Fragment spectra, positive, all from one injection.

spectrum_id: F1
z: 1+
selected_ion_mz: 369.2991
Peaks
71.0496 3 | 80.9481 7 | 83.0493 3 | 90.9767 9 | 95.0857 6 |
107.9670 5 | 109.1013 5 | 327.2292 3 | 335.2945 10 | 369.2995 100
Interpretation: Ion formula probably C22H41O4+. A better scan would help confirm this. RT = 5.1 min

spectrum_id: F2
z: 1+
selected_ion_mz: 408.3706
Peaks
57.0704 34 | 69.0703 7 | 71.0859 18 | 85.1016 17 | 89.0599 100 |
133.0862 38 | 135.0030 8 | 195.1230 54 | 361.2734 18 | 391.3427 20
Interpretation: [M+NH4]+ of C22H46O5; a weak lead is 2-[2-[2-(2-tetradecoxyethoxy)ethoxy]ethoxy]ethanol, CCCCCCCCCCCCCCOCCOCCOCCOCCO or something close to it. Class: Organooxygen compounds. RT = 5.1 min.
Possible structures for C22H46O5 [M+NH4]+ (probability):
  2-[2-[2-(2-tetradecoxyethoxy)ethoxy]ethoxy]ethanol, CCCCCCCCCCCCCCOCCOCCOCCOCCO (0.67)
  something else (0.33)
Fragment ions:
  m/z 391.3427 C22H47O5+
  m/z 195.1230 C8H19O5+
  m/z 85.1016 C6H13+
  m/z 71.0859 C5H11+
  m/z 69.0703 C5H9+
  m/z 57.0704 C4H9+

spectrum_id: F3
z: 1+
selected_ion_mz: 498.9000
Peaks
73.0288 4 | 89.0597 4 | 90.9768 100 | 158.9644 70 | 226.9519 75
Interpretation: Probably not a sample metabolite as such: salt cluster ion, C7H3O10F6Na6+. RT = 5.1 min

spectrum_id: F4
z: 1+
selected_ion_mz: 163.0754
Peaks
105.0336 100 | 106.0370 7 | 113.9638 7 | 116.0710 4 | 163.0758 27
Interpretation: Likely formula C10H10O2 ([M+H]+, ion C10H11O2+). A better scan would help confirm this. RT = 5.1 min.
Possible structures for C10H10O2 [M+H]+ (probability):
  Allyl benzoate, C=CCOC(=O)c1ccccc1 (0.28)
  Benzoylacetone, CC(=O)CC(=O)c1ccccc1 (0.07)
  1-(7-methoxycyclohepta-1,3,4,6-tetraen-1-yl)ethanone, COC1=CC=C=CC=C1C(C)=O (0.05)
  something else (0.60)
Fragment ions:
  m/z 163.0758 precursor
  m/z 105.0336 C7H5O+

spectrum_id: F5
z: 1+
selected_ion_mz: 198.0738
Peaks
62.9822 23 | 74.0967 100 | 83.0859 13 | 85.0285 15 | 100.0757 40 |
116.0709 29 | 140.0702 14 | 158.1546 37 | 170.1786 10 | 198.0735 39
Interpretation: Small ions: 116.0709 C5H10NO2+, 85.0285 C4H5O2+, 74.0967 C4H12N+. No formula scored well. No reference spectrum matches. RT = 5.1 min

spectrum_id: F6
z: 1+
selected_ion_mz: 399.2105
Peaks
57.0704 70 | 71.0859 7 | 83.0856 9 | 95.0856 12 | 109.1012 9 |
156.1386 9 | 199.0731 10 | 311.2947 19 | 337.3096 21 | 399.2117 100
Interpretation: Small ions: 109.1012 C8H13+, 95.0856 C7H11+, 83.0856 C6H11+, 71.0859 C5H11+, 57.0704 C4H9+. No formula scored well. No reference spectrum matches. RT = 5.1 min

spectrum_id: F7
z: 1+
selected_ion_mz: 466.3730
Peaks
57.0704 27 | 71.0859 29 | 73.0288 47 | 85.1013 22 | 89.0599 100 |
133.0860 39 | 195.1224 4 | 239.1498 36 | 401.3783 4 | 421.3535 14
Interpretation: Likely formula C24H48O7 ([M+NH4]+, ion C24H52NO7+). A better scan would help confirm this. RT = 5.1 min.
Possible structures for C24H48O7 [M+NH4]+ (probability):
  CCCCCCCCCCCCCC(=O)OCCOCCOCCOCCOCCO (0.31)
  something else (0.69)
Fragment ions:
  m/z 421.3535 C23H49O6+
  m/z 239.1498 C10H23O6+
  m/z 195.1224 C8H19O5+
  m/z 85.1013 C6H13+
  m/z 73.0288 C3H5O2+
  m/z 71.0859 C5H11+
  m/z 57.0704 C4H9+

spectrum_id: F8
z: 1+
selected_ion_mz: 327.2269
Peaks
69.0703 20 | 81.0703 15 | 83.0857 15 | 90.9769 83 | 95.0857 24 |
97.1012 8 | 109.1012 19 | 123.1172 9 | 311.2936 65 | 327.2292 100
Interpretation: Small ions: 123.1172 C9H15+, 109.1012 C8H13+, 97.1012 C7H13+, 95.0857 C7H11+, 83.0857 C6H11+, 81.0703 C6H9+, 69.0703 C5H9+. No formula scored well. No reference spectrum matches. RT = 5.1 min

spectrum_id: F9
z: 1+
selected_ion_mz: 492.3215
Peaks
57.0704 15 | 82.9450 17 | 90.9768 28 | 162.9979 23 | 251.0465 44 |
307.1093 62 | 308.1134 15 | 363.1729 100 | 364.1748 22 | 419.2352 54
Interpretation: Tentatively bis(2,4-ditert-butylphenyl) hydrogen phosphate, CC(C)(C)c1ccc(OP(=O)(O)Oc2ccc(C(C)(C)C)cc2C(C)(C)C)c(C(C)(C)C)c1 (C28H43O4P, [M+NH4]+). RT = 5.2 min.
Possible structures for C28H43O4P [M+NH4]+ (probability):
  bis(2,4-ditert-butylphenyl) hydrogen phosphate, CC(C)(C)c1ccc(OP(=O)(O)Oc2ccc(C(C)(C)C)cc2C(C)(C)C)c(C(C)(C)C)c1 (0.62)
  bis(2,6-ditert-butylphenyl) hydrogen phosphate, CC(C)(C)c1cccc(C(C)(C)C)c1OP(=O)(O)Oc1c(C(C)(C)C)cccc1C(C)(C)C (0.04)
  bis(3,5-ditert-butylphenyl) hydrogen phosphate, CC(C)(C)c1cc(OP(=O)(O)Oc2cc(C(C)(C)C)cc(C(C)(C)C)c2)cc(C(C)(C)C)c1 (0.03)
  something else (0.31)
Fragment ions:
  m/z 419.2352 C24H36O4P+
  m/z 363.1729 C20H28O4P+
  m/z 307.1093 C16H20O4P+
  m/z 251.0465 C12H12O4P+
  m/z 57.0704 C4H9+

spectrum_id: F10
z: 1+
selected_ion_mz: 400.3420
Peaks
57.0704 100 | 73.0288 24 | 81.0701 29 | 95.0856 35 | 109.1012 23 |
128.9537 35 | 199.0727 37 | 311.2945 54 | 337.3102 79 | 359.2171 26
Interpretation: Small ions: 109.1012 C8H13+, 95.0856 C7H11+, 81.0701 C6H9+, 73.0288 C3H5O2+, 57.0704 C4H9+. Formula candidates: C23H46NO4+ 0.39. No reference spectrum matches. RT = 5.2 min

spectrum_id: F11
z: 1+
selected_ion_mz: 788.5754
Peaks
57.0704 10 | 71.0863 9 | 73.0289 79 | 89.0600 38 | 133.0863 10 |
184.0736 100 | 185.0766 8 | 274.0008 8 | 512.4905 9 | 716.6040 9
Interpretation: Ion formula probably C43H83NO9P+. RT = 5.2 min.
Fragment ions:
  m/z 184.0736 C5H15NO4P+
  m/z 73.0289 C3H5O2+
  m/z 71.0863 C5H11+
  m/z 57.0704 C4H9+

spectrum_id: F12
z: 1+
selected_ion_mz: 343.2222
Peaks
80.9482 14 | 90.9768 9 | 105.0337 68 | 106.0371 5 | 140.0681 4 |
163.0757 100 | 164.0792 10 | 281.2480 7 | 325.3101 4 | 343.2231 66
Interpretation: Formula candidates: C17H31N2O5+ 0.18. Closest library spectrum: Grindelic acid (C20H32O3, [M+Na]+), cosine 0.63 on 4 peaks; too weak to name it. RT = 5.2 min

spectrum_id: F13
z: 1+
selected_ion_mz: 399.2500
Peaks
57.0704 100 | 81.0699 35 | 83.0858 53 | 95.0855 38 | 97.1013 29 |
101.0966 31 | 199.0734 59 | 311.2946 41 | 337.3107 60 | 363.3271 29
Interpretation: Likely Tri(butoxyethyl)phosphate, CCCCOCCOP(=O)(OCCOCCCC)OCCOCCCC (C18H39O7P, [M+H]+). RT = 5.2 min.
Possible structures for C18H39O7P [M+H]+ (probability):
  Tri(butoxyethyl)phosphate, CCCCOCCOP(=O)(OCCOCCCC)OCCOCCCC (0.82)
  something else (0.18)
Fragment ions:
  m/z 199.0734 C6H16O5P+
  m/z 101.0966 C6H13O+
  m/z 97.1013 C7H13+
  m/z 95.0855 C7H11+
  m/z 83.0858 C6H11+
  m/z 81.0699 C6H9+
  m/z 57.0704 C4H9+

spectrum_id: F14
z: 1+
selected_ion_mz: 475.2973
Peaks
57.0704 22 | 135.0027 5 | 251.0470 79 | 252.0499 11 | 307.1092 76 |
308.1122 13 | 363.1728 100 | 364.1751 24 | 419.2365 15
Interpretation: Likely formula C28H43O4P ([M+H]+, ion C28H44O4P+). RT = 5.2 min.
Possible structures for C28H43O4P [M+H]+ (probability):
  bis(2,4-ditert-butylphenyl) hydrogen phosphate, CC(C)(C)c1ccc(OP(=O)(O)Oc2ccc(C(C)(C)C)cc2C(C)(C)C)c(C(C)(C)C)c1 (0.30)
  bis(2,6-ditert-butylphenyl) hydrogen phosphate, CC(C)(C)c1cccc(C(C)(C)C)c1OP(=O)(O)Oc1c(C(C)(C)C)cccc1C(C)(C)C (0.07)
  CC(C)(C)CC(C)(C)c1ccc(OP(=O)(O)Oc2ccc(C(C)(C)CC(C)(C)C)cc2)cc1 (0.04)
  bis(3,5-ditert-butylphenyl) hydrogen phosphate, CC(C)(C)c1cc(OP(=O)(O)Oc2cc(C(C)(C)C)cc(C(C)(C)C)c2)cc(C(C)(C)C)c1 (0.03)
  something else (0.56)
Fragment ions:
  m/z 419.2365 C24H36O4P+
  m/z 363.1728 C20H28O4P+
  m/z 307.1092 C16H20O4P+
  m/z 251.0470 C12H12O4P+
  m/z 57.0704 C4H9+

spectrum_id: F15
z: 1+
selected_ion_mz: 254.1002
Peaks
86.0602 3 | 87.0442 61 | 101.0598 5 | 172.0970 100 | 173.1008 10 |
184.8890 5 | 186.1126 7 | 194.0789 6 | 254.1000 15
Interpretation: Tentatively 2-[acetyl(2-acetyloxyethyl)amino]ethyl acetate, CC(=O)OCCN(CCOC(C)=O)C(C)=O (C10H17NO5, [M+Na]+). Class: Carboxylic acids and derivatives. RT = 5.2 min.
Possible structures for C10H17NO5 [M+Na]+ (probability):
  2-[acetyl(2-acetyloxyethyl)amino]ethyl acetate, CC(=O)OCCN(CCOC(C)=O)C(C)=O (0.65)
  something else (0.35)
Fragment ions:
  m/z 254.1000 precursor
  m/z 194.0789 C8H13NNaO3+
  m/z 186.1126 C9H16NO3+
  m/z 172.0970 C8H14NO3+
  m/z 101.0598 C5H9O2+
  m/z 87.0442 C4H7O2+

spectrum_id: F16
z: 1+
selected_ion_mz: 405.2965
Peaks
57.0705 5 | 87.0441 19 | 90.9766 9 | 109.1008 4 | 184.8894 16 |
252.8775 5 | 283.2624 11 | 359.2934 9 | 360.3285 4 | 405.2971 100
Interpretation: Ion formula probably C23H42NaO4+. This ion alone may not settle the call. RT = 5.2 min.
Fragment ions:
  m/z 405.2971 precursor
  m/z 359.2934 C22H40NaO2+
  m/z 283.2624 C18H35O2+
  m/z 109.1008 C8H13+
  m/z 87.0441 C4H7O2+
  m/z 57.0705 C4H9+

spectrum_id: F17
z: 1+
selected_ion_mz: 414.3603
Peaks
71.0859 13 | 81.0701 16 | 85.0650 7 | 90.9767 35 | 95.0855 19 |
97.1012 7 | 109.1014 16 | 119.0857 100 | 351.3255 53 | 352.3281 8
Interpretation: Small ions: 119.0857 C9H11+, 109.1014 C8H13+, 97.1012 C7H13+, 95.0855 C7H11+, 81.0701 C6H9+, 71.0859 C5H11+. No formula scored well. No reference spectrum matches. RT = 5.2 min

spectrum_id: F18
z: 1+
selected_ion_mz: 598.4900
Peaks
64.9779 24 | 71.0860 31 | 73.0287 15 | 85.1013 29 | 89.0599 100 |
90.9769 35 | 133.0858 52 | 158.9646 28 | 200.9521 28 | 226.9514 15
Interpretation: Likely formula C31H64O9 ([M+NH4]+, ion C31H68NO9+). A better scan would help confirm this. RT = 5.2 min.
Possible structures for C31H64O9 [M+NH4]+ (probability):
  CCCCCCCCCCCCCCCOCCOCCOCCOCCOCCOCCOCCOCCO (0.23)
  CC(C)CCCC(C)CCCC(C)CCOCCOCCOCCOCCOCCOCCOCCOCCO (0.04)
  something else (0.73)
Fragment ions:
  m/z 85.1013 C6H13+
  m/z 73.0287 C3H5O2+
  m/z 71.0860 C5H11+

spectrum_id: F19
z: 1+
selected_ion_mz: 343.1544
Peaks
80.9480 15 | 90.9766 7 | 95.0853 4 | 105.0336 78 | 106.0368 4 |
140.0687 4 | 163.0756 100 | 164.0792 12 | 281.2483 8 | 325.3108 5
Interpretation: Tentatively Di(propylene glycol) dibenzoate, CC(COCC(C)OC(=O)c1ccccc1)OC(=O)c1ccccc1 (C20H22O5, [M+H]+). Class: Benzene and substituted derivatives. RT = 5.2 min.
Possible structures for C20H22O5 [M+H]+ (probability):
  Di(propylene glycol) dibenzoate, CC(COCC(C)OC(=O)c1ccccc1)OC(=O)c1ccccc1 (0.59)
  2-(2-benzoyloxypropoxy)propyl benzoate, CC(COC(=O)c1ccccc1)OCC(C)OC(=O)c1ccccc1 (0.11)
  3-(3-benzoyloxypropoxy)propyl benzoate, O=C(OCCCOCCCOC(=O)c1ccccc1)c1ccccc1 (0.10)
  2-(1-benzoyloxypropan-2-yloxy)propyl benzoate, CC(COC(=O)c1ccccc1)OC(C)COC(=O)c1ccccc1 (0.09)
  something else (0.11)
Fragment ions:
  m/z 163.0756 C10H11O2+
  m/z 105.0336 C7H5O+

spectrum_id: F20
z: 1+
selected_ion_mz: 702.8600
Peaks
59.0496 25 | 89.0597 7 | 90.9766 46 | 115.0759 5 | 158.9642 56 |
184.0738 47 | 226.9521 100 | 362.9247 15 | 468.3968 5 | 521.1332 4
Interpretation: Small ions: 89.0597 C4H9O2+, 59.0496 C3H7O+. No formula scored well. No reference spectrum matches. RT = 5.2 min

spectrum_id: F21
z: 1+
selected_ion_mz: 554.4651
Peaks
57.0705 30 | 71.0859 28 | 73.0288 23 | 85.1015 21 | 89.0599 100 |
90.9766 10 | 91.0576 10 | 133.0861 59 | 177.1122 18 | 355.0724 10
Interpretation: Ion formula probably C29H64NO8+. A better scan would help confirm this. RT = 5.2 min.
Possible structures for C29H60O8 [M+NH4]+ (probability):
  CCCCCCCCCCCCCCCOCCOCCOCCOCCOCCOCCOCCO (0.23)
  something else (0.77)
Fragment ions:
  m/z 85.1015 C6H13+
  m/z 73.0288 C3H5O2+
  m/z 71.0859 C5H11+
  m/z 57.0705 C4H9+

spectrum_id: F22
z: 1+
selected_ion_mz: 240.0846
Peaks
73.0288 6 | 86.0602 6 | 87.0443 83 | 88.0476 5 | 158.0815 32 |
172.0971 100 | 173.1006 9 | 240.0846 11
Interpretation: Ion formula probably C9H15NNaO5+. This ion alone may not settle the call. RT = 5.3 min.
Fragment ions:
  m/z 240.0846 precursor
  m/z 172.0971 C8H14NO3+
  m/z 158.0815 C7H12NO3+
  m/z 87.0443 C4H7O2+
  m/z 86.0602 C4H8NO+
  m/z 73.0288 C3H5O2+

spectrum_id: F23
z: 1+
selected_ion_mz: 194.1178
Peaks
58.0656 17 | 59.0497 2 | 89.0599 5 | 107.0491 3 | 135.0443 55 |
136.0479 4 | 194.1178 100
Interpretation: [M]+ of C11H16NO2; a weak lead is (4-carboxyphenyl)methyl-trimethylazanium, C[N+](C)(C)Cc1ccc(C(=O)O)cc1 or something close to it. RT = 5.3 min.
Possible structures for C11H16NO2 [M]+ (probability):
  (4-carboxyphenyl)methyl-trimethylazanium, C[N+](C)(C)Cc1ccc(C(=O)O)cc1 (0.40)
  (3-carboxyphenyl)methyl-trimethylazanium, C[N+](C)(C)Cc1cccc(C(=O)O)c1 (0.06)
  something else (0.54)
Fragment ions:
  m/z 194.1178 precursor
  m/z 135.0443 C8H7O2+
  m/z 107.0491 C7H7O+
  m/z 58.0656 C3H8N+

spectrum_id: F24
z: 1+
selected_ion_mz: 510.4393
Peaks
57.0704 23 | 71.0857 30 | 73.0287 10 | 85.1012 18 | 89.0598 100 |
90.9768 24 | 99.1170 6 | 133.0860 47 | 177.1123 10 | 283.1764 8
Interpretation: [M+NH4]+ of C27H56O7; a weak lead is CCCCCCCCCCCCCCCOCCOCCOCCOCCOCCOCCO or something close to it. Class: Organooxygen compounds. RT = 5.3 min.
Possible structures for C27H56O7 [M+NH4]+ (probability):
  CCCCCCCCCCCCCCCOCCOCCOCCOCCOCCOCCO (0.64)
  something else (0.36)
Fragment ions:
  m/z 283.1764 C12H27O7+
  m/z 99.1170 C7H15+
  m/z 85.1012 C6H13+
  m/z 73.0287 C3H5O2+
  m/z 71.0857 C5H11+
  m/z 57.0704 C4H9+

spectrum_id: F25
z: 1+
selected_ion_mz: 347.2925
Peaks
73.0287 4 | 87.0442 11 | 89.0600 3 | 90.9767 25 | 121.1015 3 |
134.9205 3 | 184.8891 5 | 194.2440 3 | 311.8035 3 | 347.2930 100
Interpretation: Ion formula probably C21H40NaO2+. This ion alone may not settle the call. RT = 5.3 min

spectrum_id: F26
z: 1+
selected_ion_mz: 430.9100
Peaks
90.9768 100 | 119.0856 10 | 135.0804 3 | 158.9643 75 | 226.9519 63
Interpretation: Likely inorganic or metal-containing ion. RT = 5.3 min

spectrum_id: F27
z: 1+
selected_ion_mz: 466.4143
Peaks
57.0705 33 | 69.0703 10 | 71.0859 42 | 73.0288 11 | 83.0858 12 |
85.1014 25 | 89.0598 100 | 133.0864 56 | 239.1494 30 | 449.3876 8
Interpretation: Small ions: 133.0864 C6H13O3+, 89.0598 C4H9O2+, 85.1014 C6H13+, 83.0858 C6H11+, 73.0288 C3H5O2+, 71.0859 C5H11+, 69.0703 C5H9+, 57.0705 C4H9+. No formula scored well. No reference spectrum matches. RT = 5.3 min

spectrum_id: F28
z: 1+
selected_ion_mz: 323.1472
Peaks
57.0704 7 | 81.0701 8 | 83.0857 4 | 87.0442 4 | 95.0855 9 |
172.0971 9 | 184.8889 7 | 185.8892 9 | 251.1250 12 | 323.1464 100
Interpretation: Ion formula probably C15H24NaO6+. A better scan would help confirm this. RT = 5.3 min.
Fragment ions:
  m/z 323.1464 precursor
  m/z 251.1250 C12H20NaO4+
  m/z 95.0855 C7H11+
  m/z 87.0442 C4H7O2+
  m/z 83.0857 C6H11+
  m/z 81.0701 C6H9+
  m/z 57.0704 C4H9+

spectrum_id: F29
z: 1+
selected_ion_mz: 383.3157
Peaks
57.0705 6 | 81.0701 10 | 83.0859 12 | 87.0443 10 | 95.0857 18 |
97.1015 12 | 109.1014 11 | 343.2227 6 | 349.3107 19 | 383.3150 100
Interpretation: Ion formula probably C23H43O4+. RT = 5.3 min.
Fragment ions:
  m/z 383.3150 precursor
  m/z 109.1014 C8H13+
  m/z 97.1015 C7H13+
  m/z 95.0857 C7H11+
  m/z 87.0443 C4H7O2+
  m/z 83.0859 C6H11+
  m/z 81.0701 C6H9+
  m/z 57.0705 C4H9+

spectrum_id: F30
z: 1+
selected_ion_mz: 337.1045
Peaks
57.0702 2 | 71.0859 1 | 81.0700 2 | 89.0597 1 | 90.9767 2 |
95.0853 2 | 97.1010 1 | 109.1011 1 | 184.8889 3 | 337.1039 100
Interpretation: Likely formula C18H18O5 ([M+Na]+, ion C18H18NaO5+). A better scan would help confirm this. RT = 5.3 min.
Fragment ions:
  m/z 337.1039 precursor
  m/z 109.1011 C8H13+
  m/z 97.1010 C7H13+
  m/z 95.0853 C7H11+
  m/z 81.0700 C6H9+
  m/z 71.0859 C5H11+
  m/z 57.0702 C4H9+

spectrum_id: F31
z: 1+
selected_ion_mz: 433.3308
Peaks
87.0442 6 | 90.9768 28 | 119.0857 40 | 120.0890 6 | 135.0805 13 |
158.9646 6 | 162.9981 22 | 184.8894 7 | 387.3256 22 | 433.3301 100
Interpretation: Ion formula probably C27H45O4+. A better scan would help confirm this. RT = 5.3 min.
Fragment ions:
  m/z 433.3301 precursor
  m/z 387.3256 C26H43O2+
  m/z 135.0805 C9H11O+
  m/z 119.0857 C9H11+
  m/z 87.0442 C4H7O2+

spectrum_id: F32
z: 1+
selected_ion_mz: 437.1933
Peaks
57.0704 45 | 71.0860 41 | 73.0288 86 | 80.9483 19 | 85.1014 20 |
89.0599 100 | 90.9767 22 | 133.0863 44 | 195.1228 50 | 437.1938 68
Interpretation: Small ions: 89.0599 C4H9O2+, 85.1014 C6H13+, 73.0288 C3H5O2+, 71.0860 C5H11+, 57.0704 C4H9+. Formula candidates: C26H29O6+ 0.15. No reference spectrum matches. RT = 5.3 min

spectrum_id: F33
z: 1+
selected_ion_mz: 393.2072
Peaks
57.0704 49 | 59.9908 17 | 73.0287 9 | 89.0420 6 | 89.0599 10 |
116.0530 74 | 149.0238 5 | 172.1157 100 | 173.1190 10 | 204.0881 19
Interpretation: Likely formula C18H36N2OS3 ([M+H]+, ion C18H37N2OS3+). A better scan would help confirm this. RT = 5.3 min.
Possible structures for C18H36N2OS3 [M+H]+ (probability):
  CCCCN(CCCC)C(=O)SSC(=S)N(CCCC)CCCC (in silico) (0.13)
  something else (0.87)
Fragment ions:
  m/z 204.0881 C9H18NS2+
  m/z 172.1157 C9H18NS+
  m/z 116.0530 C5H10NS+
  m/z 89.0420 C4H9S+
  m/z 59.9908 CH2NS+
  m/z 57.0704 C4H9+

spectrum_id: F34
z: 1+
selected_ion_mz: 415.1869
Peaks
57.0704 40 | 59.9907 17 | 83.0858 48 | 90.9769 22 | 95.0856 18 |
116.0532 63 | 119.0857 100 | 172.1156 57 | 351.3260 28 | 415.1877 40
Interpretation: Likely formula C18H36N2OS3 ([M+Na]+, ion C18H36N2NaOS3+). This ion alone may not settle the call. RT = 5.3 min.
Fragment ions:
  m/z 415.1877 precursor
  m/z 172.1156 C9H18NS+
  m/z 119.0857 C9H11+
  m/z 116.0532 C5H10NS+
  m/z 95.0856 C7H11+
  m/z 83.0858 C6H11+
  m/z 59.9907 CH2NS+
  m/z 57.0704 C4H9+

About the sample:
Species: Homo sapiens
Acquired on: Q Exactive
Sample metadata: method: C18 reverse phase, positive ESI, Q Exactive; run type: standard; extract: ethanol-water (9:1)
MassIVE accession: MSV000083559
